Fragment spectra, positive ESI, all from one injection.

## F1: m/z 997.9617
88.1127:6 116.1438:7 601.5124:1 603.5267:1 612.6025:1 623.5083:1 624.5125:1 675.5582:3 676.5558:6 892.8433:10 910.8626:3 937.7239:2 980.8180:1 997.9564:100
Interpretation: Low-mass fragments fit 116.1438 C7H18N+, 88.1127 C5H14N+. RT 10.2 min.

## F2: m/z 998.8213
88.1144:2 116.1436:3 311.2335:1 545.5042:2 546.0073:1 623.4982:1 625.5017:1[C44H65O2+] 651.5336:7[C43H71O4+] 653.5484:12[C43H73O4+] 677.5563:2 697.5221:2[C47H69O4+] 893.8423:3 981.7960:7[C65H105O6+] 998.8157:100[C65H108NO6+ precursor]
Interpretation: Composition C65H108NO6+; not identified further. Class: Glycerolipids. This scan alone may not settle the call. Confidence 0.94. RT 10.3 min.

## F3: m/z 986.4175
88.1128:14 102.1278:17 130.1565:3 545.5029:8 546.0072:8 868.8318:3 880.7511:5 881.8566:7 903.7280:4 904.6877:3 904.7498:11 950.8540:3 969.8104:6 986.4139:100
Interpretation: Low-mass fragments fit 102.1278 C6H16N+, 88.1128 C5H14N+. RT 10.3 min.

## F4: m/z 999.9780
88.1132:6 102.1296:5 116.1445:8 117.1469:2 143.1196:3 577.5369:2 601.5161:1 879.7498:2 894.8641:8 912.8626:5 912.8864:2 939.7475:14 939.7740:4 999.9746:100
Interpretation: Low-mass fragments fit 116.1445 C7H18N+, 88.1132 C5H14N+. RT 10.4 min.

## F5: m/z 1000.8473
88.1135:62 102.0933:19 102.1279:42[C6H16N+] 116.1434:34[C7H18N+] 559.5164:22 627.5362:22[C39H72NaO4+] 653.5505:50[C41H74NaO4+] 655.5627:45[C41H76NaO4+] 679.5596:56 699.5306:29 895.8629:100 913.8604:28 940.7310:20 983.7983:43
Interpretation: Tentative composition C60H115NNaO8+. This ion alone may not settle the call. Confidence 0.53. RT 10.4 min.

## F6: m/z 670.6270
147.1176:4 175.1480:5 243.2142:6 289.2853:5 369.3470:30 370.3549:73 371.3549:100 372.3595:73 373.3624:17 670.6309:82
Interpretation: Candidate ion formulas, none certain: C43H80N3O2+ (score 0.20, explains 73%). RT 10.7 min.

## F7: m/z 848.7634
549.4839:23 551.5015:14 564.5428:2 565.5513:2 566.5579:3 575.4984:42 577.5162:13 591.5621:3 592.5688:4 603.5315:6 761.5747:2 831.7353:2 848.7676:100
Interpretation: Tentative composition C53H100NO6+. What was isolated is the M+2 isotope of that ion. RT 11.2 min.

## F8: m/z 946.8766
575.4956:13 577.5178:5[C37H69O4+] 589.5115:2 603.5352:4[C39H71O4+] 605.5400:2 645.5828:5[C42H77O4+] 647.5897:14[C41H77NO4+•] 648.5763:1 649.6061:17 659.5939:2 673.6119:15[C44H81O4+] 675.6318:2[C44H83O4+] 687.6285:1[C45H83O4+] 946.8759:100[C60H116NO6+ precursor]
Interpretation: Composition C60H116NO6+; not identified further. Class: Glycerolipids. Confidence 1.00. RT 11.2 min.

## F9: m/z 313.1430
91.0544:76[C7H7+] 121.0318:7 149.0235:100[C8H5O3+] 205.0863:24[C12H13O3+] 269.0296:14 313.1425:23[C19H21O4+ precursor]
Interpretation: Likely Benzyl butyl phthalate, CCCCOC(=O)c1ccccc1C(=O)OCc1ccccc1 or a close isomer (C19H20O4, [M+H]+). Class: Benzene and substituted derivatives. Confidence 0.81. RT 11.3 min.
Chance of each structure for C19H20O4 [M+H]+: Benzyl butyl phthalate, CCCCOC(=O)c1ccccc1C(=O)OCc1ccccc1 (0.45); something else (0.55)

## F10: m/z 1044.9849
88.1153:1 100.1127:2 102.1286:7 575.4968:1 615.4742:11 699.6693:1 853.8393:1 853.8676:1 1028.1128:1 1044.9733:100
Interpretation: Low-mass fragments fit 102.1286 C6H16N+, 100.1127 C6H14N+. RT 11.3 min.

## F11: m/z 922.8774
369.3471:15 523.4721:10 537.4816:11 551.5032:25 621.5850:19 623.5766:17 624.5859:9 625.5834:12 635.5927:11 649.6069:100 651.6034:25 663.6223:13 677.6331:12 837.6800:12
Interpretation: Composition C58H116NO6+; not identified further. This scan alone may not settle the call. RT 11.4 min.

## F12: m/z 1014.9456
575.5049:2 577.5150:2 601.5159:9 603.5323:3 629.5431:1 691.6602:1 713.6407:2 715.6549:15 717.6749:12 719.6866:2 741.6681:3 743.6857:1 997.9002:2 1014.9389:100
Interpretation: Composition C65H124NO6+; not identified further. RT 11.7 min.

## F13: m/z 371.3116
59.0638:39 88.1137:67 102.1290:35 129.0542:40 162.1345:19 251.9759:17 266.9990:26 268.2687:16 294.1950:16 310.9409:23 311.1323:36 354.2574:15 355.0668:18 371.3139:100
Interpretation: No annotation. RT 11.9 min.

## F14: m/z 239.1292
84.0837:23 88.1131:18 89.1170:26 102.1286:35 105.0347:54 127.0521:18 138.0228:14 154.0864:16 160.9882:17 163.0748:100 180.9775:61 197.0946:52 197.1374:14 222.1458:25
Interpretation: Low-mass fragments fit 102.1286 C6H16N+, 88.1131 C5H14N+. RT 12.2 min.

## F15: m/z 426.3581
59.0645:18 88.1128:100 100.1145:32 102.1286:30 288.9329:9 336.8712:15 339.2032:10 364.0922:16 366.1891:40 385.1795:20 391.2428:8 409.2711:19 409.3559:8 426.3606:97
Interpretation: Low-mass fragments fit 102.1286 C6H16N+, 88.1128 C5H14N+. RT 12.6 min.

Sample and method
Run details: run type: pooled QC
Study: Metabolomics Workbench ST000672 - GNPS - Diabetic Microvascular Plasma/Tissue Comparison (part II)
